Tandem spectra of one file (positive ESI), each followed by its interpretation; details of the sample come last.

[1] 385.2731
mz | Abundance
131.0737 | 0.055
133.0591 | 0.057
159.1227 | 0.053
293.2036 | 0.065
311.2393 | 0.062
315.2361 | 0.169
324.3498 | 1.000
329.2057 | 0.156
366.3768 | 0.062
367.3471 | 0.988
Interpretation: Ion formula probably C25H37O3+. This scan alone may not settle the call. Some main peaks are unassigned, so the spectrum may be mixed. Observed at 24.0 min.

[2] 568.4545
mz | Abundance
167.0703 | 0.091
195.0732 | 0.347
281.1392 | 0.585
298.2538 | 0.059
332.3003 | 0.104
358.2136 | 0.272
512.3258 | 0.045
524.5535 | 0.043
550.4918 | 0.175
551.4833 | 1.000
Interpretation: Ion formula probably C33H62NO6+. This scan alone may not settle the call. Observed at 24.1 min.

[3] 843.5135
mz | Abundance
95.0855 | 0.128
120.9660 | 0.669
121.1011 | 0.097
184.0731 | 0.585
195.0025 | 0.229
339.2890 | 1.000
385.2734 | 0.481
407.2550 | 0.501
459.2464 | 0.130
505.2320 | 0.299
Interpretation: Fragments with one fitting formula: 121.1011 C9H13+, 95.0855 C7H11+. No confident formula. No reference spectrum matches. Observed at 24.1 min.

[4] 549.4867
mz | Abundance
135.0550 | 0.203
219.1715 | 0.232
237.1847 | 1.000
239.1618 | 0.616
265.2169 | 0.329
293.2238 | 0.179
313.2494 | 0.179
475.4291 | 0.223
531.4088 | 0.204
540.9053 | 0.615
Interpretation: Ion formula probably C35H65O4+. Observed at 24.3 min.

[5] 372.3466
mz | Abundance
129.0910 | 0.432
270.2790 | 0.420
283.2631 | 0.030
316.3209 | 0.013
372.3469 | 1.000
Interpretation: Ion formula C22H46NO3+; adduct and structure open. This scan alone may not settle the call. Observed at 24.6 min.
Annotated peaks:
  372.3469 C22H46NO3+ (precursor)
  283.2631 C18H35O2+
  270.2790 C17H36NO+
  129.0910 C7H13O2+

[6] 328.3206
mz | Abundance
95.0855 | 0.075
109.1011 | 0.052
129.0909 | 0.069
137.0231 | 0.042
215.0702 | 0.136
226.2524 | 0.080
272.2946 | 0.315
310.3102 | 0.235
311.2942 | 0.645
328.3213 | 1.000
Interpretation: Tentatively NAE 18:0, CCCCCCCCCCCCCCCCCC(=O)NCCO or a related isomer (C20H41NO2, [M+H]+). Observed at 24.6 min.
Possible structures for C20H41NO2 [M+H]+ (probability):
  NAE 18:0, CCCCCCCCCCCCCCCCCC(=O)NCCO, p=0.66
  other, p=0.34
Annotated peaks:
  328.3213 C20H42NO2+ (precursor)
  311.2942 C20H39O2+
  310.3102 C20H40NO+
  272.2946 C17H38NO+
  226.2524 C15H32N+
  129.0909 C7H13O2+
  109.1011 C8H13+
  95.0855 C7H11+

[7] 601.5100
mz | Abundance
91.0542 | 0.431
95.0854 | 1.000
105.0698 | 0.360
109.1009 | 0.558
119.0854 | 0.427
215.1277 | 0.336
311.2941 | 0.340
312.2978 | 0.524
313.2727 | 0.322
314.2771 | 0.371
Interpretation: Fragments with one fitting formula: 119.0854 C9H11+, 109.1009 C8H13+, 105.0698 C8H9+, 95.0854 C7H11+, 91.0542 C7H7+. No confident formula. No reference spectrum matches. Observed at 24.7 min.

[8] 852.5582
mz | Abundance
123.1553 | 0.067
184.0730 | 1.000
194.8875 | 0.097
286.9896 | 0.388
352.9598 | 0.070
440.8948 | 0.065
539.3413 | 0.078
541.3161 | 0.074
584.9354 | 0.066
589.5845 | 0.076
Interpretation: Ion formula probably C43H83NO13P+. Another ion of the same compound would help confirm this. Observed at 24.7 min.
Annotated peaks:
  184.0730 C5H15NO4P+

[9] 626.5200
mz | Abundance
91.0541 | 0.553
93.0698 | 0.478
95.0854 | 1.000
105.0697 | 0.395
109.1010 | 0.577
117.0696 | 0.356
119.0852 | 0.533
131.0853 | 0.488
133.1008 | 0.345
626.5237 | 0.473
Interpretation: Fragments with one fitting formula: 133.1008 C10H13+, 131.0853 C10H11+, 119.0852 C9H11+, 117.0696 C9H9+, 109.1010 C8H13+, 105.0697 C8H9+, 95.0854 C7H11+, 93.0698 C7H9+, 91.0541 C7H7+. No confident formula. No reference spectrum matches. Observed at 24.8 min.

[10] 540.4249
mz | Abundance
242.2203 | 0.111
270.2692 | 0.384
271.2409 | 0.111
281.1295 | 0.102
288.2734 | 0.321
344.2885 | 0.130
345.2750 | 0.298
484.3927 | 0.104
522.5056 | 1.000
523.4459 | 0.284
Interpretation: Ion formula probably C31H58NO6+. Some main peaks are unassigned, so the spectrum may be mixed. Observed at 25.0 min.

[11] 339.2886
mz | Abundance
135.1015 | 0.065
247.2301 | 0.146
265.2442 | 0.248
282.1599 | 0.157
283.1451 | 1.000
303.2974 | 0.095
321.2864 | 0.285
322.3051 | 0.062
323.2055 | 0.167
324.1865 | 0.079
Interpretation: Ion formula probably C21H39O3+. This scan alone may not settle the call. Some main peaks are unassigned, so the spectrum may be mixed. Observed at 25.0 min.

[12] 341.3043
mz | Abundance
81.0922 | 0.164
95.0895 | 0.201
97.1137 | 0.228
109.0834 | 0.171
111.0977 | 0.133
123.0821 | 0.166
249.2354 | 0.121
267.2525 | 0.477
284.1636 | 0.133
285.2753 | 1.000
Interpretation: Ion formula C21H41O3+; adduct and structure open. This scan alone may not settle the call. Some main peaks are unassigned, so the spectrum may be mixed. Observed at 25.3 min.

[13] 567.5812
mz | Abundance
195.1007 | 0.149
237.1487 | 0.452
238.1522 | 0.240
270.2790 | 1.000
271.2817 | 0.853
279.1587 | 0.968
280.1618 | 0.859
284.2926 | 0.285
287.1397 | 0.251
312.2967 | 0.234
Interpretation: Ion formula probably C36H75N2O2+. Observed at 25.4 min.

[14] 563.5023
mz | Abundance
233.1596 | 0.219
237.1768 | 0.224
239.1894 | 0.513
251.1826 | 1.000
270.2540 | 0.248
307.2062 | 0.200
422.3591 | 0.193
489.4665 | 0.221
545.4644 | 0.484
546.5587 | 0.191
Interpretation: Ion formula C36H67O4+; adduct and structure open. This scan alone may not settle the call. Some main peaks are unassigned, so the spectrum may be mixed. Observed at 25.5 min.

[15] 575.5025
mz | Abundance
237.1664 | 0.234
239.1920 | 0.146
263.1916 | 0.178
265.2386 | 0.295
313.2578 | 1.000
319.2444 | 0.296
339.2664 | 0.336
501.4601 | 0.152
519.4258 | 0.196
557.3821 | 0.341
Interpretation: Ion formula C37H67O4+; adduct and structure open. This scan alone may not settle the call. Some main peaks are unassigned, so the spectrum may be mixed. Observed at 25.6 min.

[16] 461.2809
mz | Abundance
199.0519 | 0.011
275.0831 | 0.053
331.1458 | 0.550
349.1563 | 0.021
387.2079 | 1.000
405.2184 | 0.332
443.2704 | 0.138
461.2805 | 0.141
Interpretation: Mass differences fit H2O to 443.2704, C4H8 to 405.2184. Ranked ion formulas (unconfirmed): C27H42O4P+ (score 0.58, explains 100%). The first would be C27H41O4P as [M+H]+. Under C27H42O4P+: fragment formulas: 443.2704 C27H40O3P+, 405.2184 C23H34O4P+, 387.2079 C23H32O3P+, 331.1458 C19H24O3P+, 275.0831 C15H16O3P+. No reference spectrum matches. Observed at 25.6 min.

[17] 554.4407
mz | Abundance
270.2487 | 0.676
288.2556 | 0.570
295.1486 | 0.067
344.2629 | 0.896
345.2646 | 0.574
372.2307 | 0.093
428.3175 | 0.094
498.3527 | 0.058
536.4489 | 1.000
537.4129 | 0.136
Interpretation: Ion formula probably C32H60NO6+. This scan alone may not settle the call. Some main peaks are unassigned, so the spectrum may be mixed. Observed at 25.7 min.

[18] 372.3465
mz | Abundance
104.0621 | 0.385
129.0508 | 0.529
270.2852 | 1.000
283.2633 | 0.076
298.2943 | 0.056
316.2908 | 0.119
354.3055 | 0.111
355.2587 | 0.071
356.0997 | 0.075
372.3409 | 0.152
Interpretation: Ion formula probably C22H46NO3+. This scan alone may not settle the call. Some main peaks are unassigned, so the spectrum may be mixed. Observed at 25.7 min.

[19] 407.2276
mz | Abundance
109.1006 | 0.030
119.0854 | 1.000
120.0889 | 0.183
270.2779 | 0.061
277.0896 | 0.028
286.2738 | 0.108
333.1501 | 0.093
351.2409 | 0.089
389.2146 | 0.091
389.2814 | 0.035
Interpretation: Ion formula probably C20H39O4S2+. This scan alone may not settle the call. Observed at 25.7 min.
Possible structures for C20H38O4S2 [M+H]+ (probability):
  CCCCC(CC)COC(=O)CSSCC(=O)OCC(CC)CCCC, p=0.23
  CCCCC(CCC)OC(=O)CSSCC(=O)OC(CCC)CCCC, p=0.04
  CCCCCC(CC)OC(=O)CSSCC(=O)OC(CC)CCCCC, p=0.03
  other, p=0.70
Annotated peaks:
  119.0854 C9H11+

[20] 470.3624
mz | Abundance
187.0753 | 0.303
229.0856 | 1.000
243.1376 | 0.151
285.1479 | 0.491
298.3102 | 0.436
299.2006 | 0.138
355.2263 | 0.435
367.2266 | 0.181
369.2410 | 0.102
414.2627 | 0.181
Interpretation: Ion formula C30H48NO3+; adduct and structure open. This scan alone may not settle the call. Observed at 25.9 min.
Annotated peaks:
  369.2410 C24H33O3+
  355.2263 C23H31O3+
  299.2006 C20H27O2+
  298.3102 C19H40NO+
  285.1479 C18H21O3+
  243.1376 C16H19O2+
  229.0856 C14H13O3+
  187.0753 C12H11O2+

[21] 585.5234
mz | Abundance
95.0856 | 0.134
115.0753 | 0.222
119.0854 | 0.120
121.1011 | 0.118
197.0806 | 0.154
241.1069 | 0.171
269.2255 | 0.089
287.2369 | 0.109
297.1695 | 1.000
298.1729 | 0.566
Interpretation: Ion formula probably C39H69O3+. Another ion of the same compound would help confirm this. Observed at 25.9 min.

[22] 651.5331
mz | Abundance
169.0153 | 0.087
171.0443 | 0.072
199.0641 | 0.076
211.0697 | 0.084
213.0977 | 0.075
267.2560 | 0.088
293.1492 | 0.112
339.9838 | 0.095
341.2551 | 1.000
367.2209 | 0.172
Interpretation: Ion formula C43H71O4+; adduct and structure open. This scan alone may not settle the call. Some main peaks are unassigned, so the spectrum may be mixed. Observed at 26.3 min.

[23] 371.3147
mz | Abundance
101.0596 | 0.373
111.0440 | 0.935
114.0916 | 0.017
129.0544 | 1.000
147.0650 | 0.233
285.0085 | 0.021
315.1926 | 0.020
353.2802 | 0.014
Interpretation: [M+H]+ of C22H42O4, probably Di(2-ethylhexyl) adipate, CCCCC(CC)COC(=O)CCCCC(=O)OCC(CC)CCCC. Class: Fatty Acyls. Observed at 26.3 min.
Possible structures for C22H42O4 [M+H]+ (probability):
  Di(2-ethylhexyl) adipate, CCCCC(CC)COC(=O)CCCCC(=O)OCC(CC)CCCC, p=0.76
  Dioctyl adipate, CCCCCCCCOC(=O)CCCCC(=O)OCCCCCCCC, p=0.07
  other, p=0.17
Annotated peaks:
  147.0650 C6H11O4+
  129.0544 C6H9O3+
  111.0440 C6H7O2+
  101.0596 C5H9O2+

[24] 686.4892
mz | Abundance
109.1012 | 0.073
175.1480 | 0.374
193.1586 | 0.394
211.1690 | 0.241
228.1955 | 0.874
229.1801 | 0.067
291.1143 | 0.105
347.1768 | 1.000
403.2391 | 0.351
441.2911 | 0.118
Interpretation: Fragments with one fitting formula: 109.1012 C8H13+. Ranked ion formulas (unconfirmed): C41H69NO5P+ (score 0.30, explains 94%). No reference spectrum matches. Observed at 26.3 min.

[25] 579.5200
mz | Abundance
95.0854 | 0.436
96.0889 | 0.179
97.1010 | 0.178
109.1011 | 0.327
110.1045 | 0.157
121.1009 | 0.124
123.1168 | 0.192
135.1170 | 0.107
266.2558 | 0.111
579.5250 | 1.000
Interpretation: Fragments with one fitting formula: 135.1170 C10H15+, 123.1168 C9H15+, 121.1009 C9H13+, 109.1011 C8H13+, 97.1010 C7H13+, 95.0854 C7H11+. No confident formula. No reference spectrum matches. Observed at 26.4 min.

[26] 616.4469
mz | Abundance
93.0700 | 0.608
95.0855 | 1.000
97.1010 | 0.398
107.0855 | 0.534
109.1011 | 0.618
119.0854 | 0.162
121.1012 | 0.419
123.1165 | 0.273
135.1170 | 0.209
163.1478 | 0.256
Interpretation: Fragments with one fitting formula: 163.1478 C12H19+, 135.1170 C10H15+, 123.1165 C9H15+, 121.1012 C9H13+, 119.0854 C9H11+, 109.1011 C8H13+, 107.0855 C8H11+, 97.1010 C7H13+, 95.0855 C7H11+, 93.0700 C7H9+. No confident formula. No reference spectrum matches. Observed at 26.4 min.

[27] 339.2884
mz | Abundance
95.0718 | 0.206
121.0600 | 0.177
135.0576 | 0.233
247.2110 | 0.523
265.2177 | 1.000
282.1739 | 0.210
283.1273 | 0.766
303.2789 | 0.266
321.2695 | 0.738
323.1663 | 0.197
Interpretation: Ion formula probably C21H39O3+. This scan alone may not settle the call. Some main peaks are unassigned, so the spectrum may be mixed. Observed at 26.6 min.

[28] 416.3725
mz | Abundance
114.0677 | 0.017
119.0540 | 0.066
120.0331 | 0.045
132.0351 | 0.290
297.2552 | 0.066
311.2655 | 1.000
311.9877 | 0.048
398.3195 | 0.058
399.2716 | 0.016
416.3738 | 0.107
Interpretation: Ion formula C24H50NO4+; adduct and structure open. This scan alone may not settle the call. Some main peaks are unassigned, so the spectrum may be mixed. Observed at 26.8 min.

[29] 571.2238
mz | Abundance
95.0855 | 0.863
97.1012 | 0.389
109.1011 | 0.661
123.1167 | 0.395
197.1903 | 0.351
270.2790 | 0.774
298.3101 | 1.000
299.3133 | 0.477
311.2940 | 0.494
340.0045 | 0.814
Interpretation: Fragments with one fitting formula: 123.1167 C9H15+, 109.1011 C8H13+, 97.1012 C7H13+, 95.0855 C7H11+. No confident formula. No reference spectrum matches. Observed at 26.9 min.

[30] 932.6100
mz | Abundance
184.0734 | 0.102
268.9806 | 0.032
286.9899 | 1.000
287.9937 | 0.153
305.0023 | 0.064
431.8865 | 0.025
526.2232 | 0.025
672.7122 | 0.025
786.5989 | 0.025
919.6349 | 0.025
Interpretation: A weak lead: PI 40:5, C49H85O13P, [M+NH4]+. The selected precursor is its M+2 isotope peak. Observed at 26.9 min.

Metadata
Organism: Homo sapiens
Instrument: LTQ Orbitrap Velos
Preparation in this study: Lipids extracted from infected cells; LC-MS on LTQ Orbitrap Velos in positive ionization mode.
Material: cells
Method: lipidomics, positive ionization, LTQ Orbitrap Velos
Treatment: mock infection
Dose: MOI 5
Time: 12 h post-infection
Strain: 2B4
Study: Lipidomics charactarization of SARS infected 2B4 cells positive ionization
Tags: proteomics
